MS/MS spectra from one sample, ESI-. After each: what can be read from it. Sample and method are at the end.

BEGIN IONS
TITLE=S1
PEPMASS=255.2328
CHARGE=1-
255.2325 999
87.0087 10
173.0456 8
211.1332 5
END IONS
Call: Best ion formula, uncertain: C16H31O2-. A better scan would help confirm this. It comes off at 29.0 min. CE 30.

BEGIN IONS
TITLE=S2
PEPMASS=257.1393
257.1400 999 precursor
87.0090 516 C3H3O3-
137.0611 484 C8H9O2-
155.0721 448 C8H11O3-
114.9711 320
END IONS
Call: Best ion formula, uncertain: C13H21O5-. The spectrum may be mixed. It comes off at 29.0 min. CE 30.

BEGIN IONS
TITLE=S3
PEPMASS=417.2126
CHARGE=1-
59.0136 999 C2H3O2-
87.0086 244 C3H3O3-
242.7872 212
294.0480 210
END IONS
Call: Best ion formula, uncertain: C20H33O9-. It comes off at 29.0 min. CE 30.

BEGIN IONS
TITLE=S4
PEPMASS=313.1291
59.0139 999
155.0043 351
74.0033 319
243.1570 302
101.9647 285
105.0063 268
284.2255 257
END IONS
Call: Best ion formula, uncertain: C15H21O7-. A better scan would help confirm this. Much of the strong signal is not assigned to this ion. The spectrum may be mixed. It comes off at 29.0 min. CE 30.

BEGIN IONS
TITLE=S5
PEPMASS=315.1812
59.0138 999 C2H3O2-
315.1826 333 precursor
87.0087 214 C3H3O3-
199.7732 205
END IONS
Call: Best ion formula, uncertain: C16H27O6-. The spectrum may be mixed. It comes off at 29.0 min. CE 30.

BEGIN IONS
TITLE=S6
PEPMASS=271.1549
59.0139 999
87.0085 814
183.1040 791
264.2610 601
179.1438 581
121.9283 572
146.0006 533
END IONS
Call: Best ion formula, uncertain: C14H23O5-. The spectrum may be mixed. It comes off at 29.0 min. CE 30.

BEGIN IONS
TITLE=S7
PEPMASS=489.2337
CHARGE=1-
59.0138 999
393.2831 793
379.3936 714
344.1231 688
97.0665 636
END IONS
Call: Best ion formula, uncertain: C23H37O11-. A better scan would help confirm this. Much of the strong signal is not assigned to this ion. The spectrum may be mixed. It comes off at 29.0 min. CE 30.

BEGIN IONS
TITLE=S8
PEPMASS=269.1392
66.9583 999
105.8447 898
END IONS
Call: Best ion formula, uncertain: C14H21O5-. A better scan would help confirm this. The spectrum may be mixed. It comes off at 29.0 min. CE 30.

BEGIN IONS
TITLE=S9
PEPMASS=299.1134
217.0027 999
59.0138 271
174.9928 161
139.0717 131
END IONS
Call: Best ion formula, uncertain: C14H19O7-. This ion alone may not settle the call. Much of the strong signal is not assigned to this ion. The spectrum may be mixed. It comes off at 29.0 min. CE 30.

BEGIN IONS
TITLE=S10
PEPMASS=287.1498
59.0139 999 C2H3O2-
269.2147 159
54.9657 156
145.9690 138
END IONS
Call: Best ion formula, uncertain: C14H23O6-. The spectrum may be mixed. It comes off at 29.0 min. CE 30.

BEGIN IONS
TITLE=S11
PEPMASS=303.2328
59.0137 999 C2H3O2-
303.2339 387 precursor
62.0001 198
87.0086 181
261.9048 175
177.9692 173
END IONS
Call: Best ion formula, uncertain: C20H31O2-. A better scan would help confirm this. The spectrum may be mixed. It comes off at 29.0 min. CE 30.

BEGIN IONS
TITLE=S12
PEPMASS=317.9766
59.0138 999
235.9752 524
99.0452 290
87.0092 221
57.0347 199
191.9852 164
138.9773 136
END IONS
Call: Likely salt cluster ion: C6H11NO8PNaK-. A better scan would help confirm this. The spectrum may be mixed. It comes off at 29.0 min. CE 30.

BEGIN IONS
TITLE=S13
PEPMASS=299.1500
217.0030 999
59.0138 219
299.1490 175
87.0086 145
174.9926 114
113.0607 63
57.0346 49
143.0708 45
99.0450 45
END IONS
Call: Best ion formula, uncertain: C15H23O6-. This ion alone may not settle the call. Much of the strong signal is not assigned to this ion. The spectrum may be mixed. It comes off at 29.0 min. CE 30.

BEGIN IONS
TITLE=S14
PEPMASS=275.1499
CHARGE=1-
59.0140 999 C2H3O2-
275.1486 848 precursor
65.0373 445
99.0454 421 C5H7O2-
87.0086 410 C3H3O3-
72.9741 370
END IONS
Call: Best ion formula, uncertain: C13H23O6-. It comes off at 29.0 min. CE 30.

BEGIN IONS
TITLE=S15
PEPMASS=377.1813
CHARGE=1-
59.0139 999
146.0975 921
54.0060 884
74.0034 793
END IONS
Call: Best ion formula, uncertain: C17H29O9-. Much of the strong signal is not assigned to this ion. The spectrum may be mixed. It comes off at 29.0 min. CE 30.

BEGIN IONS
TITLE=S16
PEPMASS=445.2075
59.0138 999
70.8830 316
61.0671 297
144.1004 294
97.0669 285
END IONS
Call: Best ion formula, uncertain: C21H33O10-. A better scan would help confirm this. The spectrum may be mixed. It comes off at 29.0 min. CE 30.

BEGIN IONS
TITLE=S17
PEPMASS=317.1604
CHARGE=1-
59.0138 999 C2H3O2-
99.0452 373 C5H7O2-
87.0088 255 C3H3O3-
234.9757 242
235.9744 218
57.0348 165 C3H5O-
113.0607 163 C6H9O2-
317.1598 150 precursor
141.0168 139
71.9729 116
144.0715 115
113.9593 104
END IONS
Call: Best ion formula, uncertain: C15H25O7-. It comes off at 29.0 min. CE 30.

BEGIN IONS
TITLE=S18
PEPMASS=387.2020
59.0139 999 C2H3O2-
141.0168 528
387.2031 492 precursor
71.9377 235
93.0681 231
END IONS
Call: Best ion formula, uncertain: C19H31O8-. A better scan would help confirm this. The spectrum may be mixed. It comes off at 29.0 min. CE 30.

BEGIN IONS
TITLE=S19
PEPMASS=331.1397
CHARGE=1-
59.0138 999 C2H3O2-
271.1188 154 C13H19O6- loss of C2H4O2
309.7932 113
325.8000 104
105.0426 86
END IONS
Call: Best ion formula, uncertain: C15H23O8-. It comes off at 29.0 min. CE 30.

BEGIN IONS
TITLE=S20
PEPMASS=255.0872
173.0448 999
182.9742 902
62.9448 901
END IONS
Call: Best ion formula, uncertain: C12H15O6-. The spectrum may be mixed. It comes off at 29.0 min. CE 30.

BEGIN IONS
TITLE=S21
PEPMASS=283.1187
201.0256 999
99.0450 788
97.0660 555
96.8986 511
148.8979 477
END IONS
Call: Best ion formula, uncertain: C14H19O6-. A better scan would help confirm this. The spectrum may be mixed. It comes off at 29.0 min. CE 30.

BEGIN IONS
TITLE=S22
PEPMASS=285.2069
285.2073 999 precursor
59.0139 731 C2H3O2-
267.1965 462 C16H27O3- loss of H2O
65.8995 407
261.0668 351
END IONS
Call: Ion C16H29O4-, likely [M-H]- of C16H30O4; structure open. The spectrum may be mixed. It comes off at 29.0 min. CE 30.

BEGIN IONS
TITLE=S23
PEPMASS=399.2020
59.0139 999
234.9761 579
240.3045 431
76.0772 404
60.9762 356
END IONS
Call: Best ion formula, uncertain: C20H31O8-. Much of the strong signal is not assigned to this ion. The spectrum may be mixed. It comes off at 29.0 min. CE 30.

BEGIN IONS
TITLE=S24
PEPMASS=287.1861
59.0138 999 C2H3O2-
87.0092 206 C3H3O3-
227.9721 192
51.0669 134
END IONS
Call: The ion is C15H27O5-. A better scan would help confirm this. The spectrum may be mixed. It comes off at 29.0 min. CE 30.

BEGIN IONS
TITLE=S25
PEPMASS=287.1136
59.0139 999 C2H3O2-
287.1141 379 precursor
258.8982 180
67.0448 155
END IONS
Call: The ion is C13H19O7-. A better scan would help confirm this. The spectrum may be mixed. It comes off at 29.0 min. CE 30.

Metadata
Acquired on: Thermo Orbitrap ID-X Tribrid
Run type: pooled QC
Method: negative mode lipidomics, C18
Sample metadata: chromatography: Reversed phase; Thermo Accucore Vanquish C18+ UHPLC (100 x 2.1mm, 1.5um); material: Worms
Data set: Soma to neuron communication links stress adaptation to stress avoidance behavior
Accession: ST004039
